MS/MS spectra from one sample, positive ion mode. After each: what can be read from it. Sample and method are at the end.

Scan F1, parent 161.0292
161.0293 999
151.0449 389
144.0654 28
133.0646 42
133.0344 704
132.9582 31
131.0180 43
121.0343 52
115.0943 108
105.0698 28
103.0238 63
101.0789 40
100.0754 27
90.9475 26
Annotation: Likely magnesium adduct ion: MgC4H9O5+. A better scan would help confirm this. tR 1.8 min.

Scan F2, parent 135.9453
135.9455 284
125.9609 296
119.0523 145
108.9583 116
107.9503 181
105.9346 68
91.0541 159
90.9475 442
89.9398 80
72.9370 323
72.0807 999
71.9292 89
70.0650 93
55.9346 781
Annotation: Likely inorganic or metal-containing ion. tR 1.9 min.

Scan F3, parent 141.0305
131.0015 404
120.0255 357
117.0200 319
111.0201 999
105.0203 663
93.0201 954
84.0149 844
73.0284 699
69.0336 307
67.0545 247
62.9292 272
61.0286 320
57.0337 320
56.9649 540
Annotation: Neutral losses: CH2O to 111.0201. By mass alone: 73.0284 C3H5O2+, 69.0336 C4H5O+, 61.0286 C2H5O2+, 57.0337 C3H5O+. No formula scored well. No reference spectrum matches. tR 1.8 min.

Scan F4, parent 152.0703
152.0704 999 C8H10NO2+ (precursor)
135.0470 270
134.0602 117 C8H8NO+ loss of H2O
132.9503 19
125.9612 47
124.0753 39 C7H10NO+ loss of CO
110.0598 329 C6H8NO+ loss of C2H2O
110.0348 25
107.9594 37
107.0488 91 C7H7O+ loss of CH3NO
106.0649 52 C7H8N+ loss of CH2O2
81.0004 206
59.0730 27
58.0653 26
Annotation: Ion C8H10NO2+, likely [M+H]+ of C8H9NO2; structure open. tR 1.8 min.

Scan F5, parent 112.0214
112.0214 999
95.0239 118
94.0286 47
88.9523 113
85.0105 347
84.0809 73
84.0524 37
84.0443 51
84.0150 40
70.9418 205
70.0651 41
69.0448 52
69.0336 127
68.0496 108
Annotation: Best ion formula, uncertain: C5H6NS+. tR 1.9 min.

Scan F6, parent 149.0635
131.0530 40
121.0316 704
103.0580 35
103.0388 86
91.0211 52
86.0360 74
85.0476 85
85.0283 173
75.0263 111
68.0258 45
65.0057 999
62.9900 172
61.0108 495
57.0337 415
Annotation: Best ion formula, uncertain: C5H10NO4+. What was isolated is the M+1 isotope of that ion. tR 1.7 min.

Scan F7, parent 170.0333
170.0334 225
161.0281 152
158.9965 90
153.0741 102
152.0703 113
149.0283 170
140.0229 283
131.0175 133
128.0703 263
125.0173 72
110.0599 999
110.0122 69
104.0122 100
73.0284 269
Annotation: Neutral losses: CH2O to 140.0229. No formula scored well. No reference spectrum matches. tR 1.7 min.

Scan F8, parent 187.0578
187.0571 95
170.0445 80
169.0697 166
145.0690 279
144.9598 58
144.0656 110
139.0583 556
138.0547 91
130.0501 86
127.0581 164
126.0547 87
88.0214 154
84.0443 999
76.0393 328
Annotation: Best ion formula, uncertain: C6H12NaO5+. This ion alone may not settle the call. Some main peaks are unassigned, so the spectrum may be mixed. tR 1.8 min.

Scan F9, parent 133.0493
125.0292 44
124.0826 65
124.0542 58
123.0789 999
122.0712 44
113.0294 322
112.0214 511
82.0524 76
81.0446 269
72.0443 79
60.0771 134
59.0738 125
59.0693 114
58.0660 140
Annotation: Best ion formula, uncertain: C5H9O4+. tR 1.8 min.

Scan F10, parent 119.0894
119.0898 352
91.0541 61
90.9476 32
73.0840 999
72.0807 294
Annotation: The ion is C5H12NO2+. What was isolated is the M+1 isotope of that ion. tR 1.8 min.

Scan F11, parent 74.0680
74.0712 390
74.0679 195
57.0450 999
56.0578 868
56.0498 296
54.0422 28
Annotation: The ion is C4H9O+. What was isolated is the M+1 isotope of that ion. tR 1.8 min.

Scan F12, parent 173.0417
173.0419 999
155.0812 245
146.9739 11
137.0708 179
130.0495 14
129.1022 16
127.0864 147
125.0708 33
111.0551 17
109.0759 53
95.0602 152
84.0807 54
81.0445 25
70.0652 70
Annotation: By mass alone: 81.0445 C4H5N2+. No formula scored well. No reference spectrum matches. tR 1.8 min.

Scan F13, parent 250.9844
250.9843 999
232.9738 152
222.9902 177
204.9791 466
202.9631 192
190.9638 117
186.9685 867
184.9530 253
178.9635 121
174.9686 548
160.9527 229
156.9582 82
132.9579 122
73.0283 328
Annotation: Likely iron adduct ion: FeC6H11O7+. tR 1.7 min.

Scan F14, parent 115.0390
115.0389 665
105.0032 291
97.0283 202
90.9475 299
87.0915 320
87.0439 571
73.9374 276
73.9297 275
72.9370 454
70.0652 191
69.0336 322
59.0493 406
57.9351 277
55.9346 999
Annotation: Neutral losses: H2O to 97.0283, CO to 87.0439, CH2O2 to 69.0336. By mass alone: 97.0283 C5H5O2+, 87.0439 C4H7O2+, 69.0336 C4H5O+, 59.0493 C3H7O+. No formula scored well. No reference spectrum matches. tR 2.0 min.

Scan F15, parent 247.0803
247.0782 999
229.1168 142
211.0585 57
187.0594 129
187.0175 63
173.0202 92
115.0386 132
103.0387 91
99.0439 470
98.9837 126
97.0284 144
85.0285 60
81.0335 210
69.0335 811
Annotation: Neutral losses: C2H4O2 to 187.0594, C5H8O4 to 115.0386. Candidate ion formulas, none certain: C10H15O7+ 0.94. Top candidate: [M+H]+ of C10H14O7. Under C10H15O7+: fragment formulas: 187.0594 C8H11O5+, 115.0386 C5H7O3+, 103.0387 C4H7O3+, 99.0439 C5H7O2+, 97.0284 C5H5O2+, 85.0285 C4H5O2+, 81.0335 C5H5O+, 69.0335 C4H5O+. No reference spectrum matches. tR 1.7 min.

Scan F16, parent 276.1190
276.1170 281 C10H18N3O6+ (precursor)
259.0920 303 C10H15N2O6+ loss of NH3
258.1334 999
258.1073 656 C10H16N3O5+ loss of H2O
241.0818 244 C10H13N2O5+ loss of H2O + NH3
240.1222 148
222.1124 52
148.0602 102 C5H10NO4+
130.0496 141 C5H8NO3+
124.0751 50 C7H10NO+
84.0442 208 C4H6NO+
83.0604 78 C4H7N2+
81.0334 52 C5H5O+
70.0651 79 C4H8N+
Annotation: Best ion formula, uncertain: C10H18N3O6+. A better scan would help confirm this. tR 2.0 min.

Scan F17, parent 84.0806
84.0806 297 C5H10N+ (precursor)
74.9915 43
56.0497 999 C3H6N+ loss of C2H4
Annotation: The ion is C5H10N+. A better scan would help confirm this. tR 1.7 min.

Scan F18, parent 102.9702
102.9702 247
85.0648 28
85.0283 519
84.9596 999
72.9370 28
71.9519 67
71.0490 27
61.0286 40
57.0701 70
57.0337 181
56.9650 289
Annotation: Neutral losses: H2O to 84.9596, CH2O2 to 56.9650. No formula scored well. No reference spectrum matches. tR 1.9 min.

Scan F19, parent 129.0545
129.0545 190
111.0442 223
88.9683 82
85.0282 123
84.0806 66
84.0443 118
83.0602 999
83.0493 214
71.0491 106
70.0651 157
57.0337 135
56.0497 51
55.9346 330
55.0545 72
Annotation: Neutral losses: H2O to 111.0442, CH2O2 to 83.0493. By mass alone: 111.0442 C6H7O2+, 85.0282 C4H5O2+, 84.0443 C4H6NO+, 83.0602 C4H7N2+, 83.0493 C5H7O+, 71.0491 C4H7O+, 57.0337 C3H5O+, 56.0497 C3H6N+, 55.0545 C4H7+. No formula scored well. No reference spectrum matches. tR 1.8 min.

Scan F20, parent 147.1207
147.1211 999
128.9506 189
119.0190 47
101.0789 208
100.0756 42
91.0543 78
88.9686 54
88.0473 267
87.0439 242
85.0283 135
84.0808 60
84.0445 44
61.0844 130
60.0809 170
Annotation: The ion is C7H16NO2+. What was isolated is the M+1 isotope of that ion. tR 2.0 min.

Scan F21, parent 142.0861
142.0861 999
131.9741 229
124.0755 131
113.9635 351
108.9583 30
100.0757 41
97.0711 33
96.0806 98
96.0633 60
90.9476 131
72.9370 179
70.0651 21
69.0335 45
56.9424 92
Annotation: Best ion formula, uncertain: C7H12NO2+. tR 2.0 min.

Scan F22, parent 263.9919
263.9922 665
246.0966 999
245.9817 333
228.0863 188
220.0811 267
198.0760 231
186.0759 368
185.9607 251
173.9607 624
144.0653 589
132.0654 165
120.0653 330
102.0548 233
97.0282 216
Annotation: Likely inorganic or metal-containing ion. A better scan would help confirm this. tR 1.7 min.

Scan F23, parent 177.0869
167.0227 281
160.0972 182
160.0802 730
159.0753 599 C6H11N2O3+ loss of H2O
159.0239 129
149.0120 801
141.0735 161
131.0012 195
120.0654 999 C4H10NO3+ loss of C2H3NO
114.0740 170
113.0710 133 C5H9N2O+ loss of CH2O2 + H2O
102.0548 231 C4H8NO2+ loss of C2H5NO2
74.0600 630 C3H8NO+
60.0446 489 C2H6NO+
Annotation: Ion C6H13N2O4+, likely [M+H]+ of C6H12N2O4; structure open. Class: Carboxylic acids and derivatives. tR 1.7 min.
Ranked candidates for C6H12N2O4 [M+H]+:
  Glycyl-dl-threonine, CC(O)C(NC(=O)CN)C(=O)O: 0.38
  other: 0.62

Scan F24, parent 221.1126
221.1133 143 C8H17N2O5+ (precursor)
203.1021 338 C8H15N2O4+ loss of H2O
185.0916 25
175.1080 22
159.0760 95 C6H11N2O3+ loss of C2H6O2
130.0861 22
130.0496 49 C5H8NO3+ loss of C3H9NO2
120.0653 475 C4H10NO3+
102.0549 41 C4H8NO2+
91.0572 26
84.0443 21
74.0600 999 C3H8NO+
56.0497 59 C3H6N+
Annotation: Tentatively threonyl-threonine, CC(O)C(N)C(=O)NC(C(=O)O)C(C)O or a related isomer (C8H16N2O5, [M+H]+). tR 1.8 min.
Ranked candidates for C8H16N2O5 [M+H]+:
  threonyl-threonine, CC(O)C(N)C(=O)NC(C(=O)O)C(C)O: 0.65
  CC(O)C(N)C(=O)OC(C)C(N)C(=O)O: 0.03
  other: 0.32

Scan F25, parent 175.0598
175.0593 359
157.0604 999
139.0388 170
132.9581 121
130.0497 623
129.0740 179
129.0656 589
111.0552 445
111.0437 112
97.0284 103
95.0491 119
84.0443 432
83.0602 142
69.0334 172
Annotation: The ion is C7H11O5+. A better scan would help confirm this. Some main peaks are unassigned, so the spectrum may be mixed. tR 1.9 min.

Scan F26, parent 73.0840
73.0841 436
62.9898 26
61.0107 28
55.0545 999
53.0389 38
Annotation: Best ion formula, uncertain: C4H10N+. What was isolated is the M+1 isotope of that ion. tR 2.0 min.

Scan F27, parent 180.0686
180.0682 146 C6H14NO3S+ (precursor)
149.0265 54 C5H9O3S+ loss of CH5N
116.0704 138 C5H10NO2+ loss of CH4OS
88.0391 999 C3H6NO2+ loss of C3H8OS
70.0651 102 C4H8N+
Annotation: [M+H]+ of C6H13NO3S, probably 2-(methylamino)-4-methylsulfinylbutanoic acid, CNC(CC[S+](C)[O-])C(=O)O. Class: Carboxylic acids and derivatives. tR 1.7 min.
Ranked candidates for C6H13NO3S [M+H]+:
  2-(methylamino)-4-methylsulfinylbutanoic acid, CNC(CC[S+](C)[O-])C(=O)O: 0.74
  other: 0.26

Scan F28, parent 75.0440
75.0440 463 C3H7O2+ (precursor)
72.6437 44
71.4742 48
62.9899 66
60.0030 69
57.0337 999 C3H5O+ loss of H2O
56.9650 380
55.0545 96
53.5593 42
52.7396 47
50.3780 48
Annotation: Ion C3H7O2+, likely [M+H]+ of C3H6O2; structure open. tR 1.8 min.
Ranked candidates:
  propionate, CCC(=O)O as [M+H]+: 0.20
  Reuterin, O=CCCO as [M+H]+: 0.13
  Hydroxyacetone, CC(=O)CO as [M+H]+: 0.11
  Glycerol, OCC(O)CO as [M+H-H2O]+: 0.05
  other: 0.51

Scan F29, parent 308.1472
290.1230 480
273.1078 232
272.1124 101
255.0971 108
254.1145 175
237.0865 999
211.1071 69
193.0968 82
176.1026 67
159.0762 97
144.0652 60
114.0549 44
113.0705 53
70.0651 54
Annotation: By mass alone: 159.0762 C6H11N2O3+, 144.0652 C6H10NO3+, 113.0705 C5H9N2O+, 70.0651 C4H8N+. No formula scored well. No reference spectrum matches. tR 1.9 min.

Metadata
Organism: Homo sapiens
Extract: lyophilized
Material: stool
Treatment: vegan diet
Method: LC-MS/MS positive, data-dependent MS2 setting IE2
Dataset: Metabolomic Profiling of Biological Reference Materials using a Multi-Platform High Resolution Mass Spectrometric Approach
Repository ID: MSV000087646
